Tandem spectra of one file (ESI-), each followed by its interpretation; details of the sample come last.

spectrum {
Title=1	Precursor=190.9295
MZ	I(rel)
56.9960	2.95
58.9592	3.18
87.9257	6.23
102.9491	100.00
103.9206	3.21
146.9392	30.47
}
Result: Likely inorganic or metal-containing ion. Retention 12.9 min. Energy setting: 30.

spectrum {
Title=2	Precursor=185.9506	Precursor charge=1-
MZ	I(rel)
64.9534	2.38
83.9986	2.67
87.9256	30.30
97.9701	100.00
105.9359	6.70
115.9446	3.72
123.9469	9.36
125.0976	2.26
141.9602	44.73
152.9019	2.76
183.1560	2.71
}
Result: Likely inorganic or metal-containing ion. Retention 12.9 min. Energy setting: 30.

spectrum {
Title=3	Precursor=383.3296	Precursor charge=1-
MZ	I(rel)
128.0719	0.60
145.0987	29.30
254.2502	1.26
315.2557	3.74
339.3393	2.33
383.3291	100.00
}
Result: Tentatively 2-amino-6-(hexadecanoylamino)hexanoic acid, CCCCCCCCCCCCCCCC(=O)NCCCCC(N)C(=O)O or a related isomer (C22H44N2O3, [M-H]-). Likely class: Carboxylic acids and derivatives. Retention 13.0 min. Energy setting: 30.
Ranked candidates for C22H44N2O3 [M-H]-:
- 2-amino-6-(hexadecanoylamino)hexanoic acid, CCCCCCCCCCCCCCCC(=O)NCCCCC(N)C(=O)O: 67%
- Lys-C16:0, CCCCCCCCCCCCCCCC(=O)NC(CCCCN)C(=O)O: 5%
- other: 28%
Peak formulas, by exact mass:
- m/z 383.3291 precursor
- m/z 339.3393 C21H43N2O- (loss of CO2)
- m/z 315.2557 C21H33NO-•
- m/z 145.0987 C6H13N2O2-

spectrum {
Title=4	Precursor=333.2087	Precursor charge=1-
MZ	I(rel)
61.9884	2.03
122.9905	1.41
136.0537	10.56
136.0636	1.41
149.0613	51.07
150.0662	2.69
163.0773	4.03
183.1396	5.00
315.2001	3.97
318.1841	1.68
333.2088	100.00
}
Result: [M-H]- of C20H30O4; best candidate, uncertain: 7'-Carboxy-gamma-chromanol, Cc1c(O)cc2c(c1C)OC(C)(CCCC(C)CCC(=O)O)CC2. Retention 13.0 min. Energy setting: 30.
Ranked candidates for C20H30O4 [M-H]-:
- 7'-Carboxy-gamma-chromanol, Cc1c(O)cc2c(c1C)OC(C)(CCCC(C)CCC(=O)O)CC2: 56%
- other: 44%
Peak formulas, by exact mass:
- m/z 333.2088 precursor
- m/z 183.1396 C11H19O2-
- m/z 163.0773 C10H11O2-
- m/z 149.0613 C9H9O2-
- m/z 136.0537 C8H8O2-•

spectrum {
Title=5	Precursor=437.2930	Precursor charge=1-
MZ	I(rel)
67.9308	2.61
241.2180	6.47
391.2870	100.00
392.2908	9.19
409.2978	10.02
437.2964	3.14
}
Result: Composition C25H41O6-; not identified further. Retention 13.0 min. Energy setting: 30.

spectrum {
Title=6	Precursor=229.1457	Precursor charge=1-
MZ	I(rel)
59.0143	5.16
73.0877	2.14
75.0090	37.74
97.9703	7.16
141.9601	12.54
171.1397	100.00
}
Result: Tentatively 2-decanoyloxyacetic acid, CCCCCCCCCC(=O)OCC(=O)O or a related isomer (C12H22O4, [M-H]-). Retention 13.1 min. Energy setting: 30.
Ranked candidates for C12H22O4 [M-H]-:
- 2-decanoyloxyacetic acid, CCCCCCCCCC(=O)OCC(=O)O: 41%
- (2-hydroxyacetyl) decanoate, CCCCCCCCCC(=O)OC(=O)CO: 8%
- other: 51%
Peak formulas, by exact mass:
- m/z 171.1397 C10H19O2- (loss of C2H2O2)
- m/z 75.0090 C2H3O3-
- m/z 59.0143 C2H3O2-

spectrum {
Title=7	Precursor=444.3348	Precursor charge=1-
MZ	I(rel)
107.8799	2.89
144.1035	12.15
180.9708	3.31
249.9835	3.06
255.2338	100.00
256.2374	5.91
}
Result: Likely formula C23H45NO4 ([M+HCOO]-, ion C24H46NO6-). Likely class: Fatty Acyls. Retention 13.1 min. Energy setting: 30.
Peak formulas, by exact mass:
- m/z 255.2338 C16H31O2-
- m/z 144.1035 C7H14NO2-

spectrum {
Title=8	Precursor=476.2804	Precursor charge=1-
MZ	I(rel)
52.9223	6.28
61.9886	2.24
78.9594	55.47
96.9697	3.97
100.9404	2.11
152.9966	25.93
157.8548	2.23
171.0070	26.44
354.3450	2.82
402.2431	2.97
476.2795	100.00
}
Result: [M-H]- of C23H44NO7P; probably GP-NAE 18:2, CCCCCC=CCC=CCCCCCCCC(=O)NCCOP(=O)(O)OCC(O)CO or a near isomer. Retention 13.1 min. Energy setting: 30.
Ranked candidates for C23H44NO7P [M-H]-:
- GP-NAE 18:2, CCCCCC=CCC=CCCCCCCCC(=O)NCCOP(=O)(O)OCC(O)CO: 77%
- other: 23%
Peak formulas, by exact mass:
- m/z 476.2795 precursor
- m/z 171.0070 C3H8O6P-
- m/z 152.9966 C3H6O5P-
- m/z 96.9697 H2O4P-
- m/z 78.9594 O3P-

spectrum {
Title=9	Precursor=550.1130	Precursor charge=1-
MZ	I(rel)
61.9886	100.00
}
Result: Formula candidates: C24H25NO12P- 0.41. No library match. Retention 13.1 min. Energy setting: 30.

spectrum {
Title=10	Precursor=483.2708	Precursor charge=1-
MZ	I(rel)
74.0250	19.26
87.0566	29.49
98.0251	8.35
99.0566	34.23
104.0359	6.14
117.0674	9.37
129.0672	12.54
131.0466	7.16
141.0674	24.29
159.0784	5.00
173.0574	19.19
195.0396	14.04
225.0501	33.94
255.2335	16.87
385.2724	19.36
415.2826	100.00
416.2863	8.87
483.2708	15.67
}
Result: No confident formula. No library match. Retention 13.2 min. Energy setting: 30.

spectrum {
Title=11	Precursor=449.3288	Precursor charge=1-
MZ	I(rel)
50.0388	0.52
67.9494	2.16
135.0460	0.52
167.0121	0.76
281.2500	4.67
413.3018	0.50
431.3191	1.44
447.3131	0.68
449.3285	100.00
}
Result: Composition C27H45O5-; not identified further. This scan alone may not settle the call. Retention 13.2 min. Energy setting: 30.

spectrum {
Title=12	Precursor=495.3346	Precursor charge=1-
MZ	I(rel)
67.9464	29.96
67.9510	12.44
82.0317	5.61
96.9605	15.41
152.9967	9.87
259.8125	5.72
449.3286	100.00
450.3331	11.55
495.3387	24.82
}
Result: Tentative composition C28H47O7-. Retention 13.2 min. Energy setting: 30.
Peak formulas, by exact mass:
- m/z 495.3387 precursor
- m/z 449.3286 C27H45O5- (loss of CH2O2)

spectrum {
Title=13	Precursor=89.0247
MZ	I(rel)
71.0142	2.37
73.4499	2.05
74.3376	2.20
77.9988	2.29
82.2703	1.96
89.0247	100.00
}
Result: Composition C3H5O3-; not identified further. This scan alone may not settle the call. Retention 13.2 min. Energy setting: 30.

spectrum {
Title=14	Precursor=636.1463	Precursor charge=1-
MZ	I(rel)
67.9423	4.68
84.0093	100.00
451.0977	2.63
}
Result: Formula candidates: C23H31N3O16P- 0.09. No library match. Retention 13.2 min. Energy setting: 30.

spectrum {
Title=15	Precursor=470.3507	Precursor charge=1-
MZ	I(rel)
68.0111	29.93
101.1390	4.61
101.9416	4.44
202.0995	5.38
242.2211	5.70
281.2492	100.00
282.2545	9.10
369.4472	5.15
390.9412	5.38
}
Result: Tentatively the lipid CAR 18:1 (C25H47NO4, [M+HCOO]-). Retention 13.2 min. Energy setting: 30.
Peak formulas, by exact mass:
- m/z 281.2492 C18H33O2-

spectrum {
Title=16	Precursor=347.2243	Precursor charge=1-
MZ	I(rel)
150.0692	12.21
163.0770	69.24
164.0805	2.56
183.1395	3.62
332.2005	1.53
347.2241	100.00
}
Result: [M-H]- of C21H32O4; best candidate, uncertain: 7'-Carboxy-alpha-chromanol, Cc1c(C)c2c(c(C)c1O)CCC(C)(CCCC(C)CCC(=O)O)O2. Retention 13.2 min. Energy setting: 30.
Ranked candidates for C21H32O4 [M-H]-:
- 7'-Carboxy-alpha-chromanol, Cc1c(C)c2c(c(C)c1O)CCC(C)(CCCC(C)CCC(=O)O)O2: 68%
- other: 32%
Peak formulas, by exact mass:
- m/z 347.2241 precursor
- m/z 183.1395 C11H19O2-
- m/z 163.0770 C10H11O2-
- m/z 150.0692 C9H10O2-•

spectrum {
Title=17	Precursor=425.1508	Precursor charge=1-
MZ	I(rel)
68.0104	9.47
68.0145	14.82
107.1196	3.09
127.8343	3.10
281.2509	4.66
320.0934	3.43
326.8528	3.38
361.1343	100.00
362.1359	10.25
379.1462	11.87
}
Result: Precursor loses CH2O2 + H2O to 361.1343. Formula candidates: C26H21N2O4- 0.65; C18H25N4O6S- 0.35. Assuming C26H21N2O4-: assigned ions: 379.1462 C25H19N2O2-, 361.1343 C25H17N2O-, 68.0145 C3H2NO-. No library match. Retention 13.2 min. Energy setting: 30.

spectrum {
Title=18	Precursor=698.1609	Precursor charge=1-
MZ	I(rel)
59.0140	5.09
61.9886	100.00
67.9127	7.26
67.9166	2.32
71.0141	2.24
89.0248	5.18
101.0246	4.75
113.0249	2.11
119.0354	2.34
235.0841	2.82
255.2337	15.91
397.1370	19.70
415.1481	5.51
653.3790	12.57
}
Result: No confident formula. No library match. Retention 13.2 min. Energy setting: 30.

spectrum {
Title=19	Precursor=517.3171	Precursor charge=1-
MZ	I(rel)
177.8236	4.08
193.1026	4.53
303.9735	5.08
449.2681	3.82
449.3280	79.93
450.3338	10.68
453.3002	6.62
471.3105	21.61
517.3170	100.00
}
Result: Tentative composition C28H46NaO7-. Another ion of the same compound would help confirm this. Retention 13.2 min. Energy setting: 30.
Peak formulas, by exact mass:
- m/z 517.3170 precursor
- m/z 471.3105 C27H44NaO5- (loss of CH2O2)
- m/z 453.3002 C27H42NaO4- (loss of CH2O2 + H2O)
- m/z 449.3280 C27H45O5- (loss of CHNaO2)
- m/z 193.1026 C15H13-

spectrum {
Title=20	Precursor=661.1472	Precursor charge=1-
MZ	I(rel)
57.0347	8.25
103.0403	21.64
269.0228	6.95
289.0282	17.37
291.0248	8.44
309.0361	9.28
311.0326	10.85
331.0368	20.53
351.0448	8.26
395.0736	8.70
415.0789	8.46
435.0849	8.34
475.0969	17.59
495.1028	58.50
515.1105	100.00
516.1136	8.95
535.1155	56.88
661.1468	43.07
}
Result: No confident formula. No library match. Retention 13.3 min. Energy setting: 30.

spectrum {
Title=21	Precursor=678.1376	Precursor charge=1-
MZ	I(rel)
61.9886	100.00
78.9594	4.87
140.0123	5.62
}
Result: No confident formula. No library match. Retention 13.3 min. Energy setting: 30.

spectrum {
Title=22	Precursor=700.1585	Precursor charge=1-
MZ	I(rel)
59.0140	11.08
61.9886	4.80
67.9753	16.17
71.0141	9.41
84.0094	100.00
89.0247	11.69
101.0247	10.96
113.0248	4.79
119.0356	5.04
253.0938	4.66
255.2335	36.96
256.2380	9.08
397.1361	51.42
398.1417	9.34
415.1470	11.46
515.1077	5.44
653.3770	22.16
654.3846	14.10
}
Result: Formula candidates: C25H34NO22- 0.85. Top candidate: [M-H]- of C25H35NO22. Assuming C25H34NO22-: assigned ions: 415.1470 C15H27O13-, 397.1361 C15H25O12-, 253.0938 C9H17O8-, 119.0356 C4H7O4-, 113.0248 C5H5O3-, 101.0247 C4H5O3-, 89.0247 C3H5O3-, 84.0094 C3H2NO2-, 71.0141 C3H3O2-, 59.0140 C2H3O2-. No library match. Retention 13.3 min. Energy setting: 30.

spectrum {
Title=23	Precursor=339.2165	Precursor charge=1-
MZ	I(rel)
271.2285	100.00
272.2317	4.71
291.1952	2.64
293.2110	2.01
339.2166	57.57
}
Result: Likely formula C16H32O3 ([M-H+HCOONa]-, ion C17H32NaO5-). Another ion of the same compound would help confirm this. Retention 13.3 min. Energy setting: 30.
Peak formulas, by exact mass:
- m/z 339.2166 precursor
- m/z 271.2285 C16H31O3- (loss of CHNaO2)

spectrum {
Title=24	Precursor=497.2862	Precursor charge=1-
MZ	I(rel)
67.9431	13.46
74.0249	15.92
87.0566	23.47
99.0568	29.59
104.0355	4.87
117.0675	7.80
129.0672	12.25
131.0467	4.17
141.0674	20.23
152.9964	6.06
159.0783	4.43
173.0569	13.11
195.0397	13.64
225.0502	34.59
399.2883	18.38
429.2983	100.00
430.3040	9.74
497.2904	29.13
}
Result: No confident formula. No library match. Retention 13.4 min. Energy setting: 30.

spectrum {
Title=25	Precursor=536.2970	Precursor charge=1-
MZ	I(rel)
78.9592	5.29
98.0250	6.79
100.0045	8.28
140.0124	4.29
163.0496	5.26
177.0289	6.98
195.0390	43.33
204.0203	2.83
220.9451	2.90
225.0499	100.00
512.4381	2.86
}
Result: No confident formula. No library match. Retention 13.4 min. Energy setting: 30.

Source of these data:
Acquired on: Thermo Scientific Q Exactive Plus
